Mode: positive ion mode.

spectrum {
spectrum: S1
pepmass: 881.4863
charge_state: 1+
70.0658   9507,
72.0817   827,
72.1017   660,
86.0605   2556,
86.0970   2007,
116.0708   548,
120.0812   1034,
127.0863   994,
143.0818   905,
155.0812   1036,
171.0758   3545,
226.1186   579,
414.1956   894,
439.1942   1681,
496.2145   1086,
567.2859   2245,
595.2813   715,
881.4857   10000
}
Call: Small ions: 171.0758 C7H11N2O3+, 120.0812 C8H10N+, 116.0708 C5H10NO2+, 86.0970 C5H12N+, 86.0605 C4H8NO+, 72.0817 C4H10N+, 70.0658 C4H8N+. RT 6.0 min.

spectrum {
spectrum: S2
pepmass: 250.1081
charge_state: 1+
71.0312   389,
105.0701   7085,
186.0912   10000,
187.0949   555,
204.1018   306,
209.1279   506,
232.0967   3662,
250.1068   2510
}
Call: Likely formula C13H15NO4 ([M+H]+, ion C13H16NO4+). (p = 0.85). RT 6.0 min.
Peak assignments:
- 105.0701: C8H9+
- 186.0912: C12H12NO+
- 232.0967: C13H14NO3+
- 250.1068: C13H16NO4+ precursor

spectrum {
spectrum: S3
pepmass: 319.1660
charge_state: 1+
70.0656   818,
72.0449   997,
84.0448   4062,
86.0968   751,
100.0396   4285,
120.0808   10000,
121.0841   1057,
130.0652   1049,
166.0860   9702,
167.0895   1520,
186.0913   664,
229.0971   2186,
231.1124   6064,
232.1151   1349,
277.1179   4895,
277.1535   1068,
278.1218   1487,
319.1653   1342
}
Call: Best ion formula, uncertain: C17H23N2O4+. Likely class: Carboxylic acids and derivatives. (p = 0.60). RT 6.0 min.
Peak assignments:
- 70.0656: C4H8N+
- 72.0449: C3H6NO+
- 84.0448: C4H6NO+
- 86.0968: C5H12N+
- 100.0396: C4H6NO2+
- 120.0808: C8H10N+
- 130.0652: C9H8N+
- 166.0860: C9H12NO2+
- 186.0913: C12H12NO+
- 229.0971: C13H13N2O2+
- 231.1124: C13H15N2O2+
- 277.1179: C14H17N2O4+
- 277.1535: C15H21N2O3+
- 319.1653: C17H23N2O4+ precursor

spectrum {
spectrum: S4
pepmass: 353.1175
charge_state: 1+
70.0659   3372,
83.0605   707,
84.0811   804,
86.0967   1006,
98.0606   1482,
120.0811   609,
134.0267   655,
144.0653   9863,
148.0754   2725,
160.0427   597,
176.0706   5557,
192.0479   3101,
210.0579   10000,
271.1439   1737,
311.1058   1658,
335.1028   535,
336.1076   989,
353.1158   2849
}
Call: Precursor loses C2H2O to 311.1058. Small ions: 144.0653 C6H10NO3+, 120.0811 C8H10N+, 98.0606 C5H8NO+, 86.0967 C5H12N+, 84.0811 C5H10N+, 83.0605 C4H7N2+, 70.0659 C4H8N+. Ranked ion formulas (unconfirmed): C16H21N2O5S+ 0.16. RT 6.0 min.

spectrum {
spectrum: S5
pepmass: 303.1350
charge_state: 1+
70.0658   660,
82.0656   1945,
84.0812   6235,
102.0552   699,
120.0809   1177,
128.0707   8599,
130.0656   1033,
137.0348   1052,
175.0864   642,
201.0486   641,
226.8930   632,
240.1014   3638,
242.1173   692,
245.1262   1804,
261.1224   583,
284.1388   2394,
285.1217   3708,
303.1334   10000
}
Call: Small ions: 130.0656 C9H8N+, 128.0707 C6H10NO2+, 120.0809 C8H10N+, 102.0552 C4H8NO2+, 84.0812 C5H10N+, 82.0656 C5H8N+, 70.0658 C4H8N+. Ranked ion formulas (unconfirmed): C16H19N2O4+ 0.45. RT 6.0 min.

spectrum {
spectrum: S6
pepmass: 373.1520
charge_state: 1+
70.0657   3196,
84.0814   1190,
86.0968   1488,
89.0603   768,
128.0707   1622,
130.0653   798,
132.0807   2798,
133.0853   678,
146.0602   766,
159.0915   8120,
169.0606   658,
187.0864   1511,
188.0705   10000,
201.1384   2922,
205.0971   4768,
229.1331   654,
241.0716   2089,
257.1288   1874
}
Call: Small ions: 169.0606 C7H9N2O3+, 159.0915 C10H11N2+, 132.0807 C9H10N+, 130.0653 C9H8N+, 128.0707 C6H10NO2+, 89.0603 C4H9O2+, 86.0968 C5H12N+, 84.0814 C5H10N+, 70.0657 C4H8N+. Ranked ion formulas (unconfirmed): C18H21N4O5+ 0.16. RT 6.0 min.

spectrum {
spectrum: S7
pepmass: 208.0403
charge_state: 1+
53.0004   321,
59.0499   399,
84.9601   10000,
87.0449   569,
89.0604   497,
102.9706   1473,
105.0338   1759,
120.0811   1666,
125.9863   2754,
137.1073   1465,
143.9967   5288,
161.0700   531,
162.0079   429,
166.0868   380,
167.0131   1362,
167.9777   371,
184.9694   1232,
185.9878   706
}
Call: Reads as inorganic or metal-containing ion. (p = 0.80). RT 6.0 min.

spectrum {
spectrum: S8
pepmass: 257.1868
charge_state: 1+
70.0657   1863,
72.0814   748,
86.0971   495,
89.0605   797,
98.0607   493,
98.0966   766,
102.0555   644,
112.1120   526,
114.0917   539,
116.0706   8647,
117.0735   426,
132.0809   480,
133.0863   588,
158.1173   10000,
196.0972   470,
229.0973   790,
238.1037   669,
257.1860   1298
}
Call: Ranked ion formulas (unconfirmed): C13H25N2O3+ 0.66. Top candidate: [M+H]+ of C13H24N2O3. If C13H25N2O3+: fragment formulas: 158.1173 C8H16NO2+, 132.0809 C9H10N+, 116.0706 C5H10NO2+, 114.0917 C6H12NO+, 112.1120 C7H14N+, 102.0555 C4H8NO2+, 98.0966 C6H12N+, 98.0607 C5H8NO+, 86.0971 C5H12N+, 72.0814 C4H10N+, 70.0657 C4H8N+. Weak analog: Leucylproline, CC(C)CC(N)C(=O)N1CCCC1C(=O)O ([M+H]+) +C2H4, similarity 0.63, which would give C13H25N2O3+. RT 6.0 min.

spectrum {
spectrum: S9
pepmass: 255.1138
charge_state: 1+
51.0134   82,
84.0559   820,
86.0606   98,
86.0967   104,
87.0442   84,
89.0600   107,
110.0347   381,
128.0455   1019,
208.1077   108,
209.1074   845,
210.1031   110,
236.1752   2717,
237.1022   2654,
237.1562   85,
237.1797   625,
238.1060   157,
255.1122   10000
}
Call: Precursor loses H2O to 237.1022, CH2O2 to 209.1074. RT 6.0 min.

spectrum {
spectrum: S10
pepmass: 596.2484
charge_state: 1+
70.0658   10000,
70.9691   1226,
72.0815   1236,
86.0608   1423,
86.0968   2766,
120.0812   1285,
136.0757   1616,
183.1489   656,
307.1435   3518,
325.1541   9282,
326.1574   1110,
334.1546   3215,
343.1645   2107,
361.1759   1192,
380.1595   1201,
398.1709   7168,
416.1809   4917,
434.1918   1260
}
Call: Small ions: 120.0812 C8H10N+, 86.0968 C5H12N+, 86.0608 C4H8NO+, 72.0815 C4H10N+, 70.0658 C4H8N+. RT 6.0 min.

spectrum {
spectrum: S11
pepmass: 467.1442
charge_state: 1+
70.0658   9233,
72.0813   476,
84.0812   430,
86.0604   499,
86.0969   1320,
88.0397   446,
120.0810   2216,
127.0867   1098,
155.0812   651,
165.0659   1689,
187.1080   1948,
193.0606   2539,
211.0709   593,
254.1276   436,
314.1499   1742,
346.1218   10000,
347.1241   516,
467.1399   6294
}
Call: Small ions: 127.0867 C6H11N2O+, 120.0810 C8H10N+, 86.0969 C5H12N+, 70.0658 C4H8N+. Ranked ion formulas (unconfirmed): C24H23N2O8+ 0.12. RT 6.0 min.

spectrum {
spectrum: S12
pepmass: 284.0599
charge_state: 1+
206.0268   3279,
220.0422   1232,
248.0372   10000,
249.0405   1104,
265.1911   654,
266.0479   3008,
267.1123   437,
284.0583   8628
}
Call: Ranked ion formulas (unconfirmed): C12H14NO5S+ 0.09. RT 6.0 min.

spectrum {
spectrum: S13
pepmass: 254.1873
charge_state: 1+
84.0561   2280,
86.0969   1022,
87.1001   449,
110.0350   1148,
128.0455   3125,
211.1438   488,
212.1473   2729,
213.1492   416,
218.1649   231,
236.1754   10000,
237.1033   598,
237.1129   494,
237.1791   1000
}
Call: Likely formula C13H23N3O2 ([M+H]+, ion C13H24N3O2+). (p = 0.73). RT 6.0 min.
Peak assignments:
- 84.0561: C3H6N3+
- 86.0969: C5H12N+
- 110.0350: C4H4N3O+
- 128.0455: C4H6N3O2+
- 211.1438: C11H19N2O2+
- 236.1754: C13H22N3O+

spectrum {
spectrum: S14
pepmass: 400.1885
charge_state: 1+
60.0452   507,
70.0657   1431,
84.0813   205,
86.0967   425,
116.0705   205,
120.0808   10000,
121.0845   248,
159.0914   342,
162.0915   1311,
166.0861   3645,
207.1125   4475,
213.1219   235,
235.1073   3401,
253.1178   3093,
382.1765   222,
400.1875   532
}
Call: [M+H]+ of C21H25N3O5; probably Phe-Ser-Phe, NC(Cc1ccccc1)C(=O)NC(CO)C(=O)NC(Cc1ccccc1)C(=O)O or a near isomer. Likely class: Polypeptides. (p = 0.75). RT 6.1 min.
Ranked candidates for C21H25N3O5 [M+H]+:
- Phe-Ser-Phe, NC(Cc1ccccc1)C(=O)NC(CO)C(=O)NC(Cc1ccccc1)C(=O)O: 75%
- other: 25%
Peak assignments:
- 60.0452: C2H6NO+
- 70.0657: C4H8N+
- 86.0967: C5H12N+
- 120.0808: C8H10N+
- 162.0915: C10H12NO+
- 166.0861: C9H12NO2+
- 207.1125: C11H15N2O2+
- 235.1073: C12H15N2O3+
- 253.1178: C12H17N2O4+
- 400.1875: C21H26N3O5+ precursor

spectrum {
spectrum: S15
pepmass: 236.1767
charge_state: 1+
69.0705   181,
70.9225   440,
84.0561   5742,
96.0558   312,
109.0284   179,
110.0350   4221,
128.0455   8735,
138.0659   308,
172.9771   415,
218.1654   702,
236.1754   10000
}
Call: Best ion formula, uncertain: C13H22N3O+. (p = 0.60). RT 6.1 min.
Peak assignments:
- 84.0561: C3H6N3+
- 110.0350: C4H4N3O+
- 218.1654: C13H20N3+
- 236.1754: C13H22N3O+ precursor

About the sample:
Listed for the study as a whole: Maribacter ulvicola strain DSM 15366, Algoriphagus sp. PR1, Zobellia uliginosa, Labrenzia sp. 011
Preparation in this study: Cultures in marine broth; SPE extraction eluted with 20, 50 and 100% methanol; analysed by high-resolution ESI LC-MS/MS.
Run details: medium: marine broth; extract: SPE with methanol steps (20, 50, 100%)
Data set: SPE extracts of four marine bacteria cultured in marine broth
